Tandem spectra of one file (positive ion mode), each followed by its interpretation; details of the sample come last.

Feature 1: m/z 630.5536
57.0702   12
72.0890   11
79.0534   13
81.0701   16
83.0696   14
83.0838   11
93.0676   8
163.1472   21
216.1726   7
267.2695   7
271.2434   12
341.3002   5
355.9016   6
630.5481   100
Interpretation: Small ions: 163.1472 C12H19+, 81.0701 C6H9+, 79.0534 C6H7+, 57.0702 C4H9+.

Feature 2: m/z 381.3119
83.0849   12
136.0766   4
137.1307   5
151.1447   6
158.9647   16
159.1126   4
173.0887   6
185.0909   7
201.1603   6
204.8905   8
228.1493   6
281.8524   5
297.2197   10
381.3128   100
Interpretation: Small ions: 159.1126 C7H15N2O2+, 83.0849 C6H11+.

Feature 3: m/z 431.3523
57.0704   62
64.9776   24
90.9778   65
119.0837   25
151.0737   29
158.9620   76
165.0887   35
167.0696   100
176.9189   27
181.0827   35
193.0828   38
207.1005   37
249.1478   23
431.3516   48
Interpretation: Small ions: 57.0704 C4H9+.

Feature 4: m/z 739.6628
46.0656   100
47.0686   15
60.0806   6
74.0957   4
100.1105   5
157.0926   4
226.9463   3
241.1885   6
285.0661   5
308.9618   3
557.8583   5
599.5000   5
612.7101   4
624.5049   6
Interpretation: Small ions: 60.0806 C3H10N+, 46.0656 C2H8N+.

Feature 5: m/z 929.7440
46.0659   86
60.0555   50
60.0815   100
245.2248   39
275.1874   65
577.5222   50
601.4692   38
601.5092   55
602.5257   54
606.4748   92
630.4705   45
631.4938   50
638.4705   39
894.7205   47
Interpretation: Small ions: 60.0815 C3H10N+, 46.0659 C2H8N+.

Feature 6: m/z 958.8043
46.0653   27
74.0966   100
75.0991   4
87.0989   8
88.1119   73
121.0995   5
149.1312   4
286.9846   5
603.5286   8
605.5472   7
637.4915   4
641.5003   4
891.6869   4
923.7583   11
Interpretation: Small ions: 88.1119 C5H14N+, 74.0966 C4H12N+, 46.0653 C2H8N+.

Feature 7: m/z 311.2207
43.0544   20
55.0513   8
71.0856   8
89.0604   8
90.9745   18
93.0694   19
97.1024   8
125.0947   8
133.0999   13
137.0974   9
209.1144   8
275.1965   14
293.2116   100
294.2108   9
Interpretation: Tentatively the lipid FA 18:3;O2 (C18H30O4, [M+H]+). Confidence 0.57.

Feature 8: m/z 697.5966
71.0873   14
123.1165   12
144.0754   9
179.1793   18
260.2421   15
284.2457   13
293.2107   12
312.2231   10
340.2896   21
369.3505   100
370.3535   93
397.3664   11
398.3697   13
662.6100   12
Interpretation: Small ions: 123.1165 C9H15+.

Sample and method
Organism: Homo sapiens
MS platform: 6545 Q-TOF LC/MS
Study: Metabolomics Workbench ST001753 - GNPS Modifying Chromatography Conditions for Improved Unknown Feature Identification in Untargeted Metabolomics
Keywords: GNPS
Repository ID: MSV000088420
